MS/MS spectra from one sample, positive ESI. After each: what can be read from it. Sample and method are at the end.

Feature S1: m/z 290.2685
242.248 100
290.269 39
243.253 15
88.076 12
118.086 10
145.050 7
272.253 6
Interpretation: C16H36NO3+; most likely C16H35NO3 as [M+H]+. No structure assigned. Class: Organonitrogen compounds. tR 350 s.
Annotated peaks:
  290.269 = C16H36NO3+ (precursor)
  242.248 = C15H32NO+ (CH4O2 lost)
  118.086 = C5H12NO2+ (C11H24O lost)
  88.076 = C4H10NO+
Structure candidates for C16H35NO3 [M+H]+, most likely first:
  N,N-bis(2-hydroxyethyl)dodecan-1-amine oxide, CCCCCCCCCCCC[N+]([O-])(CCO)CCO: 46%
  none of these: 54%

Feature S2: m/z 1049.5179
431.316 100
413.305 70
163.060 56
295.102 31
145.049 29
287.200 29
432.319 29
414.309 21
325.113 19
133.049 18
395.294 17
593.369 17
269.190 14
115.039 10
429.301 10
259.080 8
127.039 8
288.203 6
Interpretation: Tentatively Terrestrosin D, CC1CCC2(OC1)OC1CC3C4CCC5CC(OC6OC(CO)C(OC7OC(CO)C(O)C(OC8OCC(O)C(O)C8O)C7OC7OC(CO)C(O)C(O)C7O)C(O)C6O)CCC5(C)C4CC(=O)C3(C)C1C2C or a related isomer (C50H80O23, [M+H]+). Class: Steroids and steroid derivatives. tR 362 s.
Annotated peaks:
  593.369 = C33H53O9+
  431.316 = C27H43O4+
  429.301 = C27H41O4+
  413.305 = C27H41O3+
  395.294 = C27H39O2+
  325.113 = C12H21O10+
  295.102 = C11H19O9+
  287.200 = C19H27O2+
  269.190 = C19H25O+
  259.080 = C11H15O7+
  163.060 = C6H11O5+
  145.049 = C6H9O4+
  133.049 = C5H9O4+
  127.039 = C6H7O3+
  115.039 = C5H7O3+

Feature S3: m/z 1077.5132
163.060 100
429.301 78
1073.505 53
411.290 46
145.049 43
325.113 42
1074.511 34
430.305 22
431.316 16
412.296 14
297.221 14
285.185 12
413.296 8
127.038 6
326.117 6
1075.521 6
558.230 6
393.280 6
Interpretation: Best ion formula, uncertain: C51H81O24+. tR 361 s.
Annotated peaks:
  431.316 = C27H43O4+
  429.301 = C27H41O4+
  411.290 = C27H39O3+
  325.113 = C12H21O10+
  297.221 = C21H29O+
  285.185 = C19H25O2+
  163.060 = C6H11O5+
  145.049 = C6H9O4+
  127.038 = C6H7O3+

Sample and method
Source given for the study: food metagenome
Acquired on: maXis
Preparation in this study: Standard ethanol extraction; C18 reversed-phase UHPLC; Bruker maXis Impact QTOF, positive polarity LC-MS/MS.
This injection: material: leek; extract: ethanol; method: C18 RP-UHPLC, positive mode, maXis Impact
Project: GFOP - Food - Plate20 fruit/veg
Tags: Global FoodOmics, GFOP, food, fruit, vegetable, metabolome
Repository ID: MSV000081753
